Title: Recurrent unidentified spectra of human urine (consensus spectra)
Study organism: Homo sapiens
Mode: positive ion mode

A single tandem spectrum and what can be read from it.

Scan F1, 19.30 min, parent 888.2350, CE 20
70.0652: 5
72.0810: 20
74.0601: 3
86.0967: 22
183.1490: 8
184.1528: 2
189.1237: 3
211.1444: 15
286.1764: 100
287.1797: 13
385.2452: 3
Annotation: Small ions: 86.0967 C5H12N+, 72.0810 C4H10N+. Possible markers: 86.0967 (leucine or isoleucine immonium). No formula scored well. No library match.
